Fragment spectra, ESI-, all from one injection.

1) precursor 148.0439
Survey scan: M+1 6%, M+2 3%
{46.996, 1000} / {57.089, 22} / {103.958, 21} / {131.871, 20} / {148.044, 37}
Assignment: [M-H]- of C5H11NO2S; best candidate, uncertain: Methionine, CSCCC(N)C(=O)O. Observed at 381 s. Collision energy 77.
Ranked candidates for C5H11NO2S [M-H]-: Methionine, CSCCC(N)C(=O)O, p=0.52; other, p=0.48
Fragment ions: 148.044 C5H10NO2S- precursor; 46.996 CH3S-

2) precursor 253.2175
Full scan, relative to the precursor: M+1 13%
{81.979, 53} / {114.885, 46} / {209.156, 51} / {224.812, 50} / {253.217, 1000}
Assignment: C16H29O2-; most likely C16H30O2 as [M-H]-. No structure assigned. Observed at 381 s. Collision energy 77.

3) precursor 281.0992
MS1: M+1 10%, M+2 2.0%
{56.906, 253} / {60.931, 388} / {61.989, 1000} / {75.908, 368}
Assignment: Ion formula probably C9H17N2O8-. Observed at 383 s. Collision energy 77.

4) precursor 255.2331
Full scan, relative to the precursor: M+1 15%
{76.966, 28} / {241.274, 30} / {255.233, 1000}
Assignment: The ion is C16H31O2-. A better scan would help confirm this. Observed at 383 s. Collision energy 77.

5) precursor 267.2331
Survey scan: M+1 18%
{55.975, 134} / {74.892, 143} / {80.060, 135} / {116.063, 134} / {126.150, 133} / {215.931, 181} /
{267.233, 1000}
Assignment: Ion formula probably C17H31O2-. Observed at 384 s. Collision energy 77.

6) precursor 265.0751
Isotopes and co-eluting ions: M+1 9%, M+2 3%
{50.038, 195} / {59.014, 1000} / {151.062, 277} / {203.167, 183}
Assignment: Ion formula probably C10H17O6S-. Observed at 385 s. Collision energy 77.
Fragment ions: 151.062 C5H11O5-; 59.014 C2H3O2-

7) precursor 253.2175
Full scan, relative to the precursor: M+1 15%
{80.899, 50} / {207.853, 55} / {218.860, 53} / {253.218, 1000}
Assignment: The ion is C16H29O2-. Observed at 385 s. Collision energy 77.

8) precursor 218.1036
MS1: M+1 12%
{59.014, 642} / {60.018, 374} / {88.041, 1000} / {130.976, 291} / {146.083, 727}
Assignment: [M-H]- of C9H17NO5; best candidate, uncertain: pantothenic acid, CC(C)(CO)C(O)C(=O)NCCC(=O)O. Observed at 386 s. Collision energy 77.
Ranked candidates for C9H17NO5 [M-H]-: pantothenic acid, CC(C)(CO)C(O)C(=O)NCCC(=O)O, p=0.56; 3-[2-carboxyethyl(3-hydroxypropyl)amino]propanoic acid, O=C(O)CCN(CCCO)CCC(=O)O, p=0.03; other, p=0.41
Fragment ions: 146.083 C6H12NO3-; 88.041 C3H6NO2-; 59.014 C2H3O2-

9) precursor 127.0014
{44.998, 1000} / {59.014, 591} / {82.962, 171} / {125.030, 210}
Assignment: Likely salt cluster ion: C3H4O4Na-. A better scan would help confirm this. Observed at 386 s. Collision energy 77.

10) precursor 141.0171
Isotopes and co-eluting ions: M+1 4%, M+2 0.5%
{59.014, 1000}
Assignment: Ion formula probably C4H6NaO4-. Another ion of the same compound would help confirm this. Observed at 386 s. Collision energy 77.
Fragment ions: 59.014 C2H3O2-

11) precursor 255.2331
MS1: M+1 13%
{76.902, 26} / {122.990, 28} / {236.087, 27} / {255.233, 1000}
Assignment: The ion is C16H31O2-. Observed at 386 s. Collision energy 77.

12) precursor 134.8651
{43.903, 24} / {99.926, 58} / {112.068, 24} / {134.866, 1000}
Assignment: Reads as inorganic or metal-containing ion. A better scan would help confirm this. The spectrum may be mixed. Observed at 387 s. Collision energy 77.

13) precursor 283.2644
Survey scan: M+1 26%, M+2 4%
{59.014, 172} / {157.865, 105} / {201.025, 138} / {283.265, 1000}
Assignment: C18H35O2-; most likely C18H36O2 as [M-H]-. No structure assigned. Observed at 387 s. Collision energy 77.

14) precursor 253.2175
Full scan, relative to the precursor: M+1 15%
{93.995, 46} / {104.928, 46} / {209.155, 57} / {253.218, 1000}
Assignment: C16H29O2-; most likely C16H30O2 as [M-H]-. No structure assigned. Observed at 389 s. Collision energy 77.

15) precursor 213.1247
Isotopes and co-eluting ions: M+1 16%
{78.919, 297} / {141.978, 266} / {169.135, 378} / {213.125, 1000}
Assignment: C10H17N2O3-; most likely C10H18N2O3 as [M-H]-. No structure assigned. Observed at 391 s. Collision energy 77.

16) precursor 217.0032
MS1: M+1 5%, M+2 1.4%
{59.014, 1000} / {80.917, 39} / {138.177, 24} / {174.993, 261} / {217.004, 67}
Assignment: Losses from the precursor: C2H2O to 174.993. Candidate ion formulas, none certain: C4H11O6P2- (75% of fragment height). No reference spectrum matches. Observed at 392 s. Collision energy 77.

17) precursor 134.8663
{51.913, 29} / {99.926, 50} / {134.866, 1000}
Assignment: Reads as inorganic or metal-containing ion. A better scan would help confirm this. The spectrum may be mixed. Observed at 392 s. Collision energy 77.

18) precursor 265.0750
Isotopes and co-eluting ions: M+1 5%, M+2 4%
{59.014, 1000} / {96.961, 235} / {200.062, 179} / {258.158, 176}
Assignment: Ion formula probably C10H17O6S-. A better scan would help confirm this. Observed at 393 s. Collision energy 77.
Fragment ions: 96.961 HO4S-; 59.014 C2H3O2-

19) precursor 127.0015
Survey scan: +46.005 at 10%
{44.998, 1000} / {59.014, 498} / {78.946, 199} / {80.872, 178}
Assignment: Likely salt cluster ion: C3H4O4Na-. Observed at 394 s. Collision energy 77.

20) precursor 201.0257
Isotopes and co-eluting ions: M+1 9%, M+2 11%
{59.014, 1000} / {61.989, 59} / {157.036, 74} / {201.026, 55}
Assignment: Candidate ion formulas, none certain: C5H13O4S2- (57% of fragment height). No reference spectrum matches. Observed at 394 s. Collision energy 77.

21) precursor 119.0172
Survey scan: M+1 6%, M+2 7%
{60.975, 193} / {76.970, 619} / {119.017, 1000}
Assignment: Ion formula probably C4H7O2S-. Likely class: Sulfonyls. Observed at 395 s. Collision energy 77.
Fragment ions: 119.017 C4H7O2S- precursor; 76.970 CHO2S-; 60.975 CHOS-

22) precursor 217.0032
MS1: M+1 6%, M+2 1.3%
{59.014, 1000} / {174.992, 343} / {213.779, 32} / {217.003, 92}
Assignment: C4H9O8S-; most likely C3H8O6S as [M+HCOO]-. No structure assigned. Another ion of the same compound would help confirm this. Observed at 395 s. Collision energy 77.
Fragment ions: 217.003 C4H9O8S- precursor; 174.992 C2H7O7S-; 59.014 C2H3O2-

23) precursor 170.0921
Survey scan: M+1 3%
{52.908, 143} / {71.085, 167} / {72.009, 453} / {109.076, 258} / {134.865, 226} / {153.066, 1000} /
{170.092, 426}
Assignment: Losses from the precursor: NH3 to 153.066. No formula scored well. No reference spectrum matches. Observed at 395 s. Collision energy 77.

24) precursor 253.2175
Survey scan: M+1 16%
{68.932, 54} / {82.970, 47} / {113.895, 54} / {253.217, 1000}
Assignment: The ion is C16H29O2-. Observed at 397 s. Collision energy 77.

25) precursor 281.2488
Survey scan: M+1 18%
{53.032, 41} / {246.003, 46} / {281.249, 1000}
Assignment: The ion is C18H33O2-. A better scan would help confirm this. Observed at 398 s. Collision energy 77.

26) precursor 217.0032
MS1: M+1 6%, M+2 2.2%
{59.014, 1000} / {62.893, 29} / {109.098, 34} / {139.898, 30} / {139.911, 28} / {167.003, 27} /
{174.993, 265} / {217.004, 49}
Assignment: Ion formula probably C4H9O8S-. Another ion of the same compound would help confirm this. Observed at 399 s. Collision energy 77.
Fragment ions: 217.004 C4H9O8S- precursor; 174.993 C2H7O7S-; 59.014 C2H3O2-

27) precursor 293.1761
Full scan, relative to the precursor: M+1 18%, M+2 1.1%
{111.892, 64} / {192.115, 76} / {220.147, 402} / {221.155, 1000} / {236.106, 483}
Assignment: Candidate ion formulas, none certain: C17H25O4- (82% of fragment height). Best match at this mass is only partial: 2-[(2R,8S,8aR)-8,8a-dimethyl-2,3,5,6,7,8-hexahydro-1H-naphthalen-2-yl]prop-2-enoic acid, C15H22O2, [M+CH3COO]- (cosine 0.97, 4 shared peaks). Observed at 402 s. Collision energy 77.

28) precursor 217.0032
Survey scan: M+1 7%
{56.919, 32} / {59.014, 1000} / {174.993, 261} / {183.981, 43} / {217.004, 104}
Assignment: Ion formula probably C4H9O8S-. Another ion of the same compound would help confirm this. Observed at 402 s. Collision energy 77.
Fragment ions: 217.004 C4H9O8S- precursor; 174.993 C2H7O7S-; 59.014 C2H3O2-

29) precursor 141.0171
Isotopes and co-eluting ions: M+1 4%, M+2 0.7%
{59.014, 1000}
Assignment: Ion formula probably C4H6NaO4-. Another ion of the same compound would help confirm this. Observed at 403 s. Collision energy 77.
Fragment ions: 59.014 C2H3O2-

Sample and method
Species: Escherichia coli
Acquired on: Thermo Orbitrap Exploris 240
Material: bacterial cell pellet
Time: 0 h
Treatment: untreated growth control
Strain: clinical isolate
Study: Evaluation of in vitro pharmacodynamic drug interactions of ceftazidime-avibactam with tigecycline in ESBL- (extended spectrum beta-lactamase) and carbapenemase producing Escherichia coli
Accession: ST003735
